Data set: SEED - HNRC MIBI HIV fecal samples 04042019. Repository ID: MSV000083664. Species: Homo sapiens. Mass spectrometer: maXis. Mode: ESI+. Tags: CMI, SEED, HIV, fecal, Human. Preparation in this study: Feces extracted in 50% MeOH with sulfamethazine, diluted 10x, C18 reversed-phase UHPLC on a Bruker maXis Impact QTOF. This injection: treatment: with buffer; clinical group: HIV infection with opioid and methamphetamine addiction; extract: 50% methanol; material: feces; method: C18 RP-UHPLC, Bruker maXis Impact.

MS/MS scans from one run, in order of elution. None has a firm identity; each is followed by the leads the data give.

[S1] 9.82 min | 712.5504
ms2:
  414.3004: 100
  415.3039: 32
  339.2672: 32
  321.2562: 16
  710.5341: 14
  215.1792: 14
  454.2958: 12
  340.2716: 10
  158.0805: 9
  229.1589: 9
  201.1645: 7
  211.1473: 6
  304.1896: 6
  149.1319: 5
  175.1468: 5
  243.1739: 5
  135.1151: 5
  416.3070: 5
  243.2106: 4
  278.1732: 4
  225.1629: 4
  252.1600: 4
Fragments: 454.2958 C28H40NO4+, 414.3004 C26H40NO3+, 339.2672 C24H35O+, 321.2562 C24H33+, 215.1792 C16H23+, 158.0805 C7H12NO3+. [M+H]+ of C44H73NO6; a weak lead is CCCCCC=CCC=CCCCCCCCC(=O)OC1CCC2(C)C(CCC3C2CC(O)C2(C)C(C(C)CCC(=O)NCC(=O)O)CCC32)C1 or something close to it. Likely class: Steroids and steroid derivatives.
Candidates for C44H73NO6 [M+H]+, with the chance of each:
CCCCCC=CCC=CCCCCCCCC(=O)OC1CCC2(C)C(CCC3C2CC(O)C2(C)C(C(C)CCC(=O)NCC(=O)O)CCC32)C1: 0.59
other: 0.41

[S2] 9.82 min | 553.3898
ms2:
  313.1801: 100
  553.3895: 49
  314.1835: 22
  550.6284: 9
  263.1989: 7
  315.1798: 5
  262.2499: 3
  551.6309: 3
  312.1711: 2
Peaks explained: 313.1801 C15H30NaO3S+, 263.1989 C17H27O2+. Likely formula C30H58O5S ([M+Na]+, ion C30H58NaO5S+).
Candidates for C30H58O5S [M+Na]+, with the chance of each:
Didodecyl 3,3'-sulphinylbispropionate, CCCCCCCCCCCCOC(=O)CC[S+]([O-])CCC(=O)OCCCCCCCCCCCC: 0.37
other: 0.63

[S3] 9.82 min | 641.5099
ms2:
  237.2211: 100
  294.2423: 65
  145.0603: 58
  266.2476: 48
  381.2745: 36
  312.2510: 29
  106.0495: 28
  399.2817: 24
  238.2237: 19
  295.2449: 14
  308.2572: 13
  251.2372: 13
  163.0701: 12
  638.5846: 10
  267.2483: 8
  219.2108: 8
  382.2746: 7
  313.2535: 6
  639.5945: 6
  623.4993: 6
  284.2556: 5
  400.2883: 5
Fragments: 294.2423 C18H32NO2+, 266.2476 C17H32NO+, 237.2211 C16H29O+, 145.0603 C5H9N2O3+. Likely formula C36H68N2O7 ([M+H]+, ion C36H69N2O7+).
Candidates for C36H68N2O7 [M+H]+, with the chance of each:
Topostin D (D640), CCCCCCCCCCCCCC(CC(=O)NCC(=O)NC(CO)C(=O)O)OC(=O)CCCCCCCCCCCC(C)C: 0.21
CC(C)CCCCCCCCCCCC(=O)OC(CCCCCCCCCCC(C)C)CC(=O)NCC(=O)NC(CO)C(=O)O: 0.20
NAGlySer 15:0/16:0, CCCCCCCCCCCCCCC(=O)OC(CCCCCCCC)CCCCCCC(=O)NCC(=O)NC(CO)C(=O)O: 0.13
other: 0.46

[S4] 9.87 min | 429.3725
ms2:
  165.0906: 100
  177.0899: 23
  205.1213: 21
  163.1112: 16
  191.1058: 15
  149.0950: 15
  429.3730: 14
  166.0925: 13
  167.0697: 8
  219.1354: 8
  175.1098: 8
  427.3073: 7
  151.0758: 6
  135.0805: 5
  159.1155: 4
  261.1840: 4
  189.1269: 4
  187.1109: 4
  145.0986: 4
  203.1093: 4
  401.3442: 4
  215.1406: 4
Likely formula C29H48O2 ([M+H]+, ion C29H49O2+).
Candidates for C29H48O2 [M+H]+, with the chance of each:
C=C(C)CCCC(C)CCCC(C)CCCC1(C)CCc2c(C)c(O)c(C)c(C)c2O1: 0.30
C=C(C)C(CCC(C)CCCC(C)C)CCC1(C)CCc2c(C)c(O)c(C)c(C)c2O1: 0.03
other: 0.67

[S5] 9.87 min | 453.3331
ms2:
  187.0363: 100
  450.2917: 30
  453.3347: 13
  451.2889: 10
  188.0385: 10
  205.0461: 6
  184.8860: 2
Formula candidates: C23H50O6P+, score 0.16. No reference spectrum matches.

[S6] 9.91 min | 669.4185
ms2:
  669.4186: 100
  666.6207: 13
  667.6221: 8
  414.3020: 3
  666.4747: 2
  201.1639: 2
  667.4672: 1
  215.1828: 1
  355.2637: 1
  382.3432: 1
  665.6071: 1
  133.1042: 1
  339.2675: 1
Ion formula C34H62NaO11+; adduct and structure open. This ion alone may not settle the call.

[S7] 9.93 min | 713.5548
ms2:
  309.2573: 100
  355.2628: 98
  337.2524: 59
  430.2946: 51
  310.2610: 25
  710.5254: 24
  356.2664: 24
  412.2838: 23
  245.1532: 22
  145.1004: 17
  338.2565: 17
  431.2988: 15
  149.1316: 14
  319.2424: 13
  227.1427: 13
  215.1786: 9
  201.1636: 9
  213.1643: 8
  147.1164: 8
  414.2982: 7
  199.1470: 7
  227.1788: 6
Fragments with one fitting formula: 149.1316 C11H17+, 147.1164 C11H15+, 145.1004 C11H13+. No formula scored well. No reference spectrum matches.

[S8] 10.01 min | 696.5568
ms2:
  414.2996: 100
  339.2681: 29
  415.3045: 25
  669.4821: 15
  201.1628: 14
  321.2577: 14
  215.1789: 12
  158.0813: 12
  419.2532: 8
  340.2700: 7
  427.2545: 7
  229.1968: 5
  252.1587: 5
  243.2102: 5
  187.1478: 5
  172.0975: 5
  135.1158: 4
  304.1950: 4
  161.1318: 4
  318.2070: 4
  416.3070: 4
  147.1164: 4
Peaks explained: 414.2996 C26H40NO3+, 339.2681 C24H35O+, 321.2577 C24H33+, 201.1628 C15H21+. Tentative composition C44H74NO5+.

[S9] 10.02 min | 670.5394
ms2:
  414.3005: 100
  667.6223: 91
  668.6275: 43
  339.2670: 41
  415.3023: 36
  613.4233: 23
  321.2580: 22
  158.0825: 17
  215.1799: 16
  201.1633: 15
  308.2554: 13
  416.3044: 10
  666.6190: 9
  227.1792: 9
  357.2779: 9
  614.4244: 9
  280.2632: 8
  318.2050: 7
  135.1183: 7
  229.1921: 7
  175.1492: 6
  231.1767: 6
Ion formula C42H72NO5+; adduct and structure open. A better scan would help confirm this.

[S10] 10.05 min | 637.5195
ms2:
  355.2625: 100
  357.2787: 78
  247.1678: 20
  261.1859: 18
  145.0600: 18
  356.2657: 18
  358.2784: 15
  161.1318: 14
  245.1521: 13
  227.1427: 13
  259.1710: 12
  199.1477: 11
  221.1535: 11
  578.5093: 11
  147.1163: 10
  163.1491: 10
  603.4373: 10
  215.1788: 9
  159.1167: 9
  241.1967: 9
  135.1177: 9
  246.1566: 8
[M+H-H2O]+ of C42H70O5; probably CCCCCC=CCC=CCCCCCCCC(=O)OC1CCC2(C)C(CCC3C2CC(O)C2(C)C(C(C)CCC(=O)O)CCC32)C1 or a near isomer. A better scan would help confirm this.
Candidates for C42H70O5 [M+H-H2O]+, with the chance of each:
CCCCCC=CCC=CCCCCCCCC(=O)OC1CCC2(C)C(CCC3C2CC(O)C2(C)C(C(C)CCC(=O)O)CCC32)C1: 0.29
CCCCCC=CCC=CCCCCCCCC(=O)OC1CCC2(C)C(C1)CC(O)C1C2CCC2(C)C(C(C)CCC(=O)O)CCC12 (in silico): 0.06
other: 0.65

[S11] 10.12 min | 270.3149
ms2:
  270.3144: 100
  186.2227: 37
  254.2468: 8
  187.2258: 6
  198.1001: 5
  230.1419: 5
Tentative composition C18H40N+.

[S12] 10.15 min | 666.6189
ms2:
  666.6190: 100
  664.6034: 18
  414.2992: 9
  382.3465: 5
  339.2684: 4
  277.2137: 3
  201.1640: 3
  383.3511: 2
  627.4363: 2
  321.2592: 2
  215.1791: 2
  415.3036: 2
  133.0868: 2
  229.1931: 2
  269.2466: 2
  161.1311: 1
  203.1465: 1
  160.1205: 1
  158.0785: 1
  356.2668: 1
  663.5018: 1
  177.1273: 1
Tentative composition C45H80NO2+.

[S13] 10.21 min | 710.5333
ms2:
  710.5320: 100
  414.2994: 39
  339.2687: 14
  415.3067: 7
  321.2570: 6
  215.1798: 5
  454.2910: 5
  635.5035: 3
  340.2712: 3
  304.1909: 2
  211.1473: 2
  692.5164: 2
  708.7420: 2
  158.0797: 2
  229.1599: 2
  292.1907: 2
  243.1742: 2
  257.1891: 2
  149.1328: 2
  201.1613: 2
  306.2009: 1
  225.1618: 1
Likely formula C42H73NO6 ([M+Na]+, ion C42H73NNaO6+). This ion alone may not settle the call.

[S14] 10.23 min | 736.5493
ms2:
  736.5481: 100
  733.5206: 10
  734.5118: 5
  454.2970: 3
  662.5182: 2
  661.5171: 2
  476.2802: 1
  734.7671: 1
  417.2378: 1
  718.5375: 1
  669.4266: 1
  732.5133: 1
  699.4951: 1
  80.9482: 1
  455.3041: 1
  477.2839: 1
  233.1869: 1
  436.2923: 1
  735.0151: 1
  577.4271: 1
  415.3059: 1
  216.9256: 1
Precursor loses H2O to 718.5375, C2H5NO2 to 661.5171. Tentative composition C44H75NNaO6+. A better scan would help confirm this.

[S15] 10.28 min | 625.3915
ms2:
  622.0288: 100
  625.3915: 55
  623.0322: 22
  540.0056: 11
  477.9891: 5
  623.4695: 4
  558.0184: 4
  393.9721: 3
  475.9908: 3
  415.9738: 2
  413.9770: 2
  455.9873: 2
Tentative composition C32H58NaO10+. This ion alone may not settle the call. Much of the strong signal is not assigned to this ion.

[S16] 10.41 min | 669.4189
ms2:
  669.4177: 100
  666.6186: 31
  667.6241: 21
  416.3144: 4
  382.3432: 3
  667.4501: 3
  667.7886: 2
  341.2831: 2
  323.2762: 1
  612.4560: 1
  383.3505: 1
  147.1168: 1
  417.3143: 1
Ion formula C34H62NaO11+; adduct and structure open. This ion alone may not settle the call.

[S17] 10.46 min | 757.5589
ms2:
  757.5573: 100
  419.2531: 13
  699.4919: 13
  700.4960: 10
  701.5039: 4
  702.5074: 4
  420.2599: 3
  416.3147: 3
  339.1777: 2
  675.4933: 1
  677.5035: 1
Tentative composition C44H78NaO8+. This ion alone may not settle the call.

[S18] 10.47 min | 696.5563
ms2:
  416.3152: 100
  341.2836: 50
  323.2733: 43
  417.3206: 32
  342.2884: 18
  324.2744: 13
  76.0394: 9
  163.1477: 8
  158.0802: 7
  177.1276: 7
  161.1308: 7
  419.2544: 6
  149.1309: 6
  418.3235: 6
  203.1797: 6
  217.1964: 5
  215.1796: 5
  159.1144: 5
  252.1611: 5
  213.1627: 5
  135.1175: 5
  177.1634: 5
[M+H]+ of C44H73NO5; probably CCCCCC=CCC=CCCCCCCCC(=O)OC1CCC2(C)C(CCC3C2CCC2(C)C(C(C)CCC(=O)NCC(=O)O)CCC32)C1 or a near isomer.
Candidates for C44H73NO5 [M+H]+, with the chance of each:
CCCCCC=CCC=CCCCCCCCC(=O)OC1CCC2(C)C(CCC3C2CCC2(C)C(C(C)CCC(=O)NCC(=O)O)CCC32)C1: 0.72
other: 0.28

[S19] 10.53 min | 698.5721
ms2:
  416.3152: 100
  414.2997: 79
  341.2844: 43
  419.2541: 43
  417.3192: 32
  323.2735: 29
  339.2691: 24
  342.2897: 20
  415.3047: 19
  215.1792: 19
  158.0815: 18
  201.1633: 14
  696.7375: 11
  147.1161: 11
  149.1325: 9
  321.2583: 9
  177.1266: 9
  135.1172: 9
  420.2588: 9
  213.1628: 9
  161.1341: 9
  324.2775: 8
Fragments with one fitting formula: 158.0815 C7H12NO3+, 149.1325 C11H17+, 147.1161 C11H15+. No formula scored well. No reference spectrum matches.

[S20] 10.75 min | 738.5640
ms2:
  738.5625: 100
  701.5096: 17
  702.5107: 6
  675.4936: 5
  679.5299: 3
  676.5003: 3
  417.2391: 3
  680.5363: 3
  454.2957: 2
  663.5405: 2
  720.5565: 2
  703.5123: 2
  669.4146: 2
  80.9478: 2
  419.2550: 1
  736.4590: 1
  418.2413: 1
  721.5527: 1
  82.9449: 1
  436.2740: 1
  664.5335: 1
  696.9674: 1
Tentative composition C44H77NNaO6+. This ion alone may not settle the call.

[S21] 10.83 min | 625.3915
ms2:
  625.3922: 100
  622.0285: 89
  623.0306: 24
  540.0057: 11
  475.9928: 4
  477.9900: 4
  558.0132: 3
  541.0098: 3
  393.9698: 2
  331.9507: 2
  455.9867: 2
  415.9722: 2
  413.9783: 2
Ion formula C32H58NaO10+; adduct and structure open. This ion alone may not settle the call. Much of the strong signal is not assigned to this ion.

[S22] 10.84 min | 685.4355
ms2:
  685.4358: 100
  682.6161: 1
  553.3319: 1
Ion formula C42H63NaO4P+; adduct and structure open. This ion alone may not settle the call.
